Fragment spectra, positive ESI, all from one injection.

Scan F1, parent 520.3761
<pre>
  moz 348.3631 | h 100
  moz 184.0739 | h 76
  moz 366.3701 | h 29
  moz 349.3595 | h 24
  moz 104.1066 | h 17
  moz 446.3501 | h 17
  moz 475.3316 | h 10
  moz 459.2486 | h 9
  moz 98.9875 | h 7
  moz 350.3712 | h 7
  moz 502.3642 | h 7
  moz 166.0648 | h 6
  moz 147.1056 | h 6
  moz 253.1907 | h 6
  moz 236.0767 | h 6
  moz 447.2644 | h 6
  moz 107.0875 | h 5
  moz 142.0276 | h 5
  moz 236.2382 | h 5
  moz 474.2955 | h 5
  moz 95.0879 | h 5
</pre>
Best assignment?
The ion is C27H55NO6P+. Class: Glycerophospholipids. Estimated probability 0.95. tR 8.2 min.
Peak formulas, by exact mass: 104.1066 C5H14NO+; 166.0648 C12H8N+; 184.0739 C5H15NO4P+; 236.2382 C16H30N+; 348.3631 C24H46N+; 502.3642 C27H53NO5P+ loss of H2O

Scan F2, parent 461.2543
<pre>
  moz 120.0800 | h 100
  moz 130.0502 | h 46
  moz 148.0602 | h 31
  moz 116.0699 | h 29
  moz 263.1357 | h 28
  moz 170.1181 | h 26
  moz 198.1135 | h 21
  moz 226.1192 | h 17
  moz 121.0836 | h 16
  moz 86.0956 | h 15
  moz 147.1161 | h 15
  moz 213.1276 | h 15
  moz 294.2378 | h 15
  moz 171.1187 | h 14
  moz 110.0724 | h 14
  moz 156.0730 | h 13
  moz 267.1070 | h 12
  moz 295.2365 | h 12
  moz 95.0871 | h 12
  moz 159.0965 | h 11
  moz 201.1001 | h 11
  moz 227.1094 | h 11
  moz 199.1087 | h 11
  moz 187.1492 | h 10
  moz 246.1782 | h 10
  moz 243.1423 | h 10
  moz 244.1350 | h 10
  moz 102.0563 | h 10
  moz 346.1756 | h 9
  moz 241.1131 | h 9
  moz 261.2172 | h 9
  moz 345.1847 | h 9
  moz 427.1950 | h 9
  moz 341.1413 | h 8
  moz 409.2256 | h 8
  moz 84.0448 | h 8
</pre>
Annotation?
Fragments with one fitting formula: 170.1181 C9H16NO2+, 147.1161 C11H15+, 130.0502 C5H8NO3+, 120.0800 C8H10N+, 116.0699 C5H10NO2+, 86.0956 C5H12N+, 84.0448 C4H6NO+. Commonly read as 120.0800 (phenylalanine immonium), 86.0956 (leucine or isoleucine immonium), though other structures fit. No formula scored well. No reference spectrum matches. tR 4.5 min.

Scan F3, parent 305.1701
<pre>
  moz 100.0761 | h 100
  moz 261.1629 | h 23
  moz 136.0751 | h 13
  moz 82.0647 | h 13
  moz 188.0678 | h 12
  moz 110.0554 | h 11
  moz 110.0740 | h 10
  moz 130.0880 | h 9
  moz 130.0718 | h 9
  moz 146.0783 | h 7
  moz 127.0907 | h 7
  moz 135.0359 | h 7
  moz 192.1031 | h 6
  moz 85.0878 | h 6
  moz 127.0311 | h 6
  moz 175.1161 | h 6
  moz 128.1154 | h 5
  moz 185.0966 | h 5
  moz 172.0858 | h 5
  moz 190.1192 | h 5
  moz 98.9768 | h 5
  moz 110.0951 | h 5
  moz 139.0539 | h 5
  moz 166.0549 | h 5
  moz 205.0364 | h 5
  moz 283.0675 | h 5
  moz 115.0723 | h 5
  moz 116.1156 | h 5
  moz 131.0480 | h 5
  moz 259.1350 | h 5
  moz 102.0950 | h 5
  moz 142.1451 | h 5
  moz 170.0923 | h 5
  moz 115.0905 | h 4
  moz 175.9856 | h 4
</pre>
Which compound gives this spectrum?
Fragments with one fitting formula: 172.0858 C10H10N3+, 100.0761 C5H10NO+, 82.0647 C5H8N+. No formula scored well. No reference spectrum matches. tR 2.4 min.

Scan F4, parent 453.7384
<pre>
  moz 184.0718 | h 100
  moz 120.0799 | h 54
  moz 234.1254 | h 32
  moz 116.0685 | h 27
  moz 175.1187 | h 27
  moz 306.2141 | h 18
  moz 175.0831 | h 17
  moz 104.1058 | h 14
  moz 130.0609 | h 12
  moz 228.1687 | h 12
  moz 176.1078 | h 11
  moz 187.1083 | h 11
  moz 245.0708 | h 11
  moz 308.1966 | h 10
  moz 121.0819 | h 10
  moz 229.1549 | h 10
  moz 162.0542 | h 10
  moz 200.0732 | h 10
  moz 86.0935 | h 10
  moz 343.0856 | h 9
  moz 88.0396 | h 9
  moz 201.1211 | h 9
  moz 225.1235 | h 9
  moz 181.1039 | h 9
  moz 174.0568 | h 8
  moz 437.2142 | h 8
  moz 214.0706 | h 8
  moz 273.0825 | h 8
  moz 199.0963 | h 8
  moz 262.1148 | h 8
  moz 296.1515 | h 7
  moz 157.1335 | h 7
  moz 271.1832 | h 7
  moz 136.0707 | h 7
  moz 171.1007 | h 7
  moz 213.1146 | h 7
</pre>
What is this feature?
Fragments with one fitting formula: 157.1335 C8H17N2O+, 120.0799 C8H10N+, 88.0396 C3H6NO2+. Commonly read as 120.0799 (phenylalanine immonium), though other structures fit. No formula scored well. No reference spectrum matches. tR 3.9 min.

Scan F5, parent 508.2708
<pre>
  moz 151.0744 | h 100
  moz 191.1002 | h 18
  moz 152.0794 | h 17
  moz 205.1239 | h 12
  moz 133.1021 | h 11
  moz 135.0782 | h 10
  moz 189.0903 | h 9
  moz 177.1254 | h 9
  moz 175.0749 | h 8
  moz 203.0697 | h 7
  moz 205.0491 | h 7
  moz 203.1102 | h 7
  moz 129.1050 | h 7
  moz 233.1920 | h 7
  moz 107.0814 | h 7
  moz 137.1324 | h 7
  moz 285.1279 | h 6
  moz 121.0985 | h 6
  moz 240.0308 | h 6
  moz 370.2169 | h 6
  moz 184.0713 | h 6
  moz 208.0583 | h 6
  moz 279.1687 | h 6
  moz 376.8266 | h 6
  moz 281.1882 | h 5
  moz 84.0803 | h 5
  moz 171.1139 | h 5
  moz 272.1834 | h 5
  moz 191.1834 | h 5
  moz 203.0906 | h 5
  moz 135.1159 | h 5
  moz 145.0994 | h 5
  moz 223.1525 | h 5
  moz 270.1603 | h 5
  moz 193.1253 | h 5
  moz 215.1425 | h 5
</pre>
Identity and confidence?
Fragments with one fitting formula: 137.1324 C10H17+, 135.1159 C10H15+, 107.0814 C3H11N2O2+, 84.0803 C5H10N+. No formula scored well. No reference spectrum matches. tR 5.8 min.

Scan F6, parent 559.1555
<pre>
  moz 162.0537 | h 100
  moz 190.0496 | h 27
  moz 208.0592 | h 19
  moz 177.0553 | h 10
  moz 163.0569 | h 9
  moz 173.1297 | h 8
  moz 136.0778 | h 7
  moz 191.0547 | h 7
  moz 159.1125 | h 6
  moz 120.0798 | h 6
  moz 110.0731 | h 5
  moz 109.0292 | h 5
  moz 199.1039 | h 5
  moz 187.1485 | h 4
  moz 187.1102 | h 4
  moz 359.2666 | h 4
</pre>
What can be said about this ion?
Fragments with one fitting formula: 120.0798 C8H10N+, 109.0292 C6H5O2+. No formula scored well. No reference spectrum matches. tR 3.7 min.

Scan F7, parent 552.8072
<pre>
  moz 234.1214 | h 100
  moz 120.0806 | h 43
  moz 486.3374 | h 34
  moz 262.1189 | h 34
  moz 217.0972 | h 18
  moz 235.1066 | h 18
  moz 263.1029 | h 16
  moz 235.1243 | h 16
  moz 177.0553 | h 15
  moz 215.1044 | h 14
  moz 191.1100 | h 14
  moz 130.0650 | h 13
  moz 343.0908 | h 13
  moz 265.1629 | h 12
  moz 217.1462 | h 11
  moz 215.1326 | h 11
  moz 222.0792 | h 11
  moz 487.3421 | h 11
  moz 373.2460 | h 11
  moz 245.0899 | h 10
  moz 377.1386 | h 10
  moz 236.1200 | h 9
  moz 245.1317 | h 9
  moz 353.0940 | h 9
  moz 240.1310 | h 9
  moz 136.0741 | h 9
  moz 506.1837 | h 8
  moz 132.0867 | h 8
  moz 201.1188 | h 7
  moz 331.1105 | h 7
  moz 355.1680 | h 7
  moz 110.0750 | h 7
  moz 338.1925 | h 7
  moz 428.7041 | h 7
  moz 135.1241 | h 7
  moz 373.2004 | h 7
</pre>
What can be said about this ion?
Fragments with one fitting formula: 130.0650 C9H8N+, 120.0806 C8H10N+. Commonly read as 120.0806 (phenylalanine immonium), though other structures fit. No formula scored well. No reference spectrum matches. tR 4.7 min.

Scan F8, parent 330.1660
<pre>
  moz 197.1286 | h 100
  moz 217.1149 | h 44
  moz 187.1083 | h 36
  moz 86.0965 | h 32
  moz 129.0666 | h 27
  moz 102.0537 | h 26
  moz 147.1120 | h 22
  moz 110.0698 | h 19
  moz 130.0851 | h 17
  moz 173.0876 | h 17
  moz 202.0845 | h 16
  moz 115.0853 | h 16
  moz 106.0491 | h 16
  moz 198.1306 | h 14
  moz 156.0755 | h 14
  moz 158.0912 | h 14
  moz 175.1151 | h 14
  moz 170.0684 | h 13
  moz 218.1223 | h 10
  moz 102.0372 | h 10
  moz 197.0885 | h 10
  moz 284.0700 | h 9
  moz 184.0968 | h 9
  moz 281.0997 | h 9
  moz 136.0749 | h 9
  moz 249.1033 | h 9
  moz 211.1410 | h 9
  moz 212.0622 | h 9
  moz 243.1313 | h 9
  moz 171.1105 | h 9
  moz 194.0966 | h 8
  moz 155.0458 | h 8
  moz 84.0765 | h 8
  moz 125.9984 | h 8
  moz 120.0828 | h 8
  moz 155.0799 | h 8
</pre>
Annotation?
Fragments with one fitting formula: 147.1120 C6H15N2O2+, 106.0491 C3H8NO3+, 86.0965 C5H12N+. Commonly read as 86.0965 (leucine or isoleucine immonium), though other structures fit. No formula scored well. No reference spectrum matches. tR 2.5 min.

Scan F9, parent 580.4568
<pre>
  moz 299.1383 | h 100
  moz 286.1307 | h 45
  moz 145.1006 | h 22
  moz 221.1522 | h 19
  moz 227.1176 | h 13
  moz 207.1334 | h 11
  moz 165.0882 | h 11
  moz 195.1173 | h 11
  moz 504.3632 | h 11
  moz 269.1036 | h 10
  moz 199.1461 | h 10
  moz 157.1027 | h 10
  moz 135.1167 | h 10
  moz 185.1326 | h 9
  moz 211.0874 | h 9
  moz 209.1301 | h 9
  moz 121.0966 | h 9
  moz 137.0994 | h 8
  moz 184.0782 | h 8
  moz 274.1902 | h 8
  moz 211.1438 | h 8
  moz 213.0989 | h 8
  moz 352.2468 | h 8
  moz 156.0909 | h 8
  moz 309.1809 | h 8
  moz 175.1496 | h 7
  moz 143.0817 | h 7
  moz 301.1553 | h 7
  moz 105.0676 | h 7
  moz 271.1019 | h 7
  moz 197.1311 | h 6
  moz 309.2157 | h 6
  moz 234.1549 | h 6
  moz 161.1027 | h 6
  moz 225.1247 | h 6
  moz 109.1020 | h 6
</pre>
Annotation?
Fragments with one fitting formula: 145.1006 C11H13+, 135.1167 C10H15+, 121.0966 C4H13N2O2+. No formula scored well. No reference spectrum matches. tR 9.2 min.

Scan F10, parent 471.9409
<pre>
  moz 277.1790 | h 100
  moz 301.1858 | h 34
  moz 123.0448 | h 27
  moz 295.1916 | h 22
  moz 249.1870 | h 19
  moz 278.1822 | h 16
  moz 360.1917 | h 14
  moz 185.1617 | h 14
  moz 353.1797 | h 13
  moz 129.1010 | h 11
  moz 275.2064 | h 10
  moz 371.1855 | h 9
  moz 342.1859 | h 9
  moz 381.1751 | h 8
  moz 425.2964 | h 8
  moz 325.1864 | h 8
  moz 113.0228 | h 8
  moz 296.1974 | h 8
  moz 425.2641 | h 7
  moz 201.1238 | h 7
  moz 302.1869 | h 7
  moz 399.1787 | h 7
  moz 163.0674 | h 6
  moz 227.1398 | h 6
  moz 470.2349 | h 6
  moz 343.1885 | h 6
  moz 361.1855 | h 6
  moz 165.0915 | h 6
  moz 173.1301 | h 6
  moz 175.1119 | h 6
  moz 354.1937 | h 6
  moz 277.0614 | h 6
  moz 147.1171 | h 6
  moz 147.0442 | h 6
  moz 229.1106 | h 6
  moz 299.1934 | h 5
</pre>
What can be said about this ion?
Fragments with one fitting formula: 165.0915 C10H13O2+, 147.1171 C11H15+, 123.0448 C7H7O2+, 113.0228 C5H5O3+. No formula scored well. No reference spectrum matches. tR 4.9 min.

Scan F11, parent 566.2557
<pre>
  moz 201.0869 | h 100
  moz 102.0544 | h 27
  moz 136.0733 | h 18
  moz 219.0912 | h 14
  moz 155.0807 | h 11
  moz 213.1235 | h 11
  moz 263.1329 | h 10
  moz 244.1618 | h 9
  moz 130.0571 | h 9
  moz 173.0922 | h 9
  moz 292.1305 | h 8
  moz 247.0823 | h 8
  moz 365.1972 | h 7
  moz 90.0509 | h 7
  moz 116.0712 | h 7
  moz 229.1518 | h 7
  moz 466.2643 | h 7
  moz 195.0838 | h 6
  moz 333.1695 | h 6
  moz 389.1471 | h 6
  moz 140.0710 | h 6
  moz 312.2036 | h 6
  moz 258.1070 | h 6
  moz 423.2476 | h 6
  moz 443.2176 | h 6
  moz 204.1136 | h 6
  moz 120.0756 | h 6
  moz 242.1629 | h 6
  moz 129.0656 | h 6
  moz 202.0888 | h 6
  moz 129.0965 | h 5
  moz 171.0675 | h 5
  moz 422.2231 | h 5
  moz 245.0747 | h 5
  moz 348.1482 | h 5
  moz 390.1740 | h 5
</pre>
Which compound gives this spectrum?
Fragments with one fitting formula: 140.0710 C7H10NO2+, 129.0656 C5H9N2O2+, 116.0712 C5H10NO2+, 102.0544 C4H8NO2+. No formula scored well. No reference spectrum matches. tR 3.0 min.

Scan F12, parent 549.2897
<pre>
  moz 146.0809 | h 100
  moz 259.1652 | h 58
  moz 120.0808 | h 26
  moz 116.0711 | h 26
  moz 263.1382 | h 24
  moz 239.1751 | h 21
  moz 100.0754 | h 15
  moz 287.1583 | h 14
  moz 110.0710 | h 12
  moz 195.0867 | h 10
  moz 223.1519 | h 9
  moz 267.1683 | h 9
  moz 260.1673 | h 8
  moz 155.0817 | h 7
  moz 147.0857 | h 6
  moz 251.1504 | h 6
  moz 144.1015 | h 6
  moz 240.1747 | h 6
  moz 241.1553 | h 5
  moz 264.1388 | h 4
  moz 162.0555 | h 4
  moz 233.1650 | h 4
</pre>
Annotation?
Best ion formula, uncertain: C27H41N4O8+. Estimated probability 0.63. tR 3.8 min.
Peak formulas, by exact mass: 100.0754 C5H10NO+; 110.0710 C5H8N3+; 116.0711 C5H10NO2+; 120.0808 C8H10N+; 144.1015 C7H14NO2+; 146.0809 C6H12NO3+; 155.0817 C7H11N2O2+; 162.0555 C9H8NO2+; 233.1650 C14H21N2O+; 239.1751 C13H23N2O2+; 240.1747 C17H22N+; 241.1553 C12H21N2O3+; 251.1504 C12H19N4O2+; 259.1652 C12H23N2O4+; 263.1382 C14H19N2O3+; 287.1583 C13H23N2O5+

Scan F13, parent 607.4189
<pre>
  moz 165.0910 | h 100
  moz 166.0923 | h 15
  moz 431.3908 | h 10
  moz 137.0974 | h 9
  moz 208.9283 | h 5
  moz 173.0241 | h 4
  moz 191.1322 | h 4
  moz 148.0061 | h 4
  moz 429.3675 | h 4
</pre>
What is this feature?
The ion is C35H59O8+. Class: Prenol lipids. A better scan would help confirm this. Estimated probability 0.94. tR 7.9 min.
Peak formulas, by exact mass: 165.0910 C10H13O2+

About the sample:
Organism: Mus musculus
MS platform: maXis
Health: healthy
Background: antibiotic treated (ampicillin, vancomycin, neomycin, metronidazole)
Treatment: gavage of phenylalanocholic, leucocholic and tyrosocholic acid mix
Extract: methanol-water (7:3)
Material: caecum
Method: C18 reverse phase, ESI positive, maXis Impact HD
Project: Antibiotic Mice All Tissue
Repository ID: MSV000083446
